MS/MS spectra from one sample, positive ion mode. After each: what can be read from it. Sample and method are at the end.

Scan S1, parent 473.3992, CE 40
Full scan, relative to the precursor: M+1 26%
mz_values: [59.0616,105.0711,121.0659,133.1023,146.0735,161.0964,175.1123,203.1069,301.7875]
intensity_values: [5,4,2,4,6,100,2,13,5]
Ion formula probably C31H53O3+. Elutes at 7.3 min.
Assigned peaks: 161.0964 C11H13O+; 133.1023 C10H13+

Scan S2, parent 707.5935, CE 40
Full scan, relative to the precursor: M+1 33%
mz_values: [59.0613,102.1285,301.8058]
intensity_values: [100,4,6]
Formula candidates: C42H79N2O6+ 0.44. By mass alone: 59.0613 C2H7N2+. Elutes at 7.3 min.

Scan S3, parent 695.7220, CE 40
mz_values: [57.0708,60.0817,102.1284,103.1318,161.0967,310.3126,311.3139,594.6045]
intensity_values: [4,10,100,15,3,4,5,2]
By mass alone: 102.1284 C6H16N+, 60.0817 C3H10N+. The spectrum may be mixed. Elutes at 7.3 min.

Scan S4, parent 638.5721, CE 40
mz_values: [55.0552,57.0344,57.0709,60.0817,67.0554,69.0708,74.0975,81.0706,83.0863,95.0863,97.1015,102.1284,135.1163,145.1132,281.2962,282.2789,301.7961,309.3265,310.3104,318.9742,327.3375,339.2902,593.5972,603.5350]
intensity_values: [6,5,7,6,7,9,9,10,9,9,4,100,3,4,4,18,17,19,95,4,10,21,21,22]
The ion is C39H76NO5+. The spectrum may be mixed. Elutes at 7.3 min.

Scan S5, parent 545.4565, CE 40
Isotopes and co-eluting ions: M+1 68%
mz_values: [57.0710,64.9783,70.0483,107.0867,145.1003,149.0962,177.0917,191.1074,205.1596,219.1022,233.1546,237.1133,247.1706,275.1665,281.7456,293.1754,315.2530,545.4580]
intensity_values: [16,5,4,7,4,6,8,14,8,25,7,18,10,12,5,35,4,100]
The ion is C35H61O4+. Elutes at 7.4 min.
Assigned peaks: 545.4580 C35H61O4+ precursor; 275.1665 C17H23O3+; 247.1706 C16H23O2+; 237.1133 C13H17O4+; 233.1546 C15H21O2+; 219.1022 C13H15O3+; 205.1596 C14H21O+; 191.1074 C12H15O2+; 177.0917 C11H13O2+; 149.0962 C10H13O+; 107.0867 C8H11+; 57.0710 C4H9+

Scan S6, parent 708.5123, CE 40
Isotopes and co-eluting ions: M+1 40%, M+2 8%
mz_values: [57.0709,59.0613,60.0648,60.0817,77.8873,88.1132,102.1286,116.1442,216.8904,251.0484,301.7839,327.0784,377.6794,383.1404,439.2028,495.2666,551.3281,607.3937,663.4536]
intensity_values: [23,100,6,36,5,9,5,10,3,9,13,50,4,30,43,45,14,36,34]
By mass alone: 116.1442 C7H18N+, 102.1286 C6H16N+, 88.1132 C5H14N+, 60.0817 C3H10N+. Elutes at 7.4 min.

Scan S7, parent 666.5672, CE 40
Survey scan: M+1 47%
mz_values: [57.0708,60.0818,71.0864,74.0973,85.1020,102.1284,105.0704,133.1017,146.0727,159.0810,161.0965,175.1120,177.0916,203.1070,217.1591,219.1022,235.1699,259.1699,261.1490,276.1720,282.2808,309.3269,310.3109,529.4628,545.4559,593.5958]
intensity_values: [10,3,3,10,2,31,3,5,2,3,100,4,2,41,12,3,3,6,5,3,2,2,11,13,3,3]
By mass alone: 102.1284 C6H16N+, 74.0973 C4H12N+. Elutes at 7.4 min.

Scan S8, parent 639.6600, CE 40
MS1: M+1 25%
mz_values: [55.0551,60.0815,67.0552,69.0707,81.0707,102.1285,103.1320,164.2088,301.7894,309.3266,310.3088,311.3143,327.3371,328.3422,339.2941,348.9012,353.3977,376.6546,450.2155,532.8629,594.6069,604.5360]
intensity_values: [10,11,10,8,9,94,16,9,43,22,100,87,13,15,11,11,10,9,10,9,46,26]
Neutral losses: C2H7N to 594.6069. By mass alone: 102.1285 C6H16N+, 81.0707 C6H9+, 69.0707 C5H9+, 60.0815 C3H10N+. Elutes at 7.4 min.

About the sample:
Acquired on: Thermo Q Exactive HF hybrid Orbitrap
Run type: blank
Data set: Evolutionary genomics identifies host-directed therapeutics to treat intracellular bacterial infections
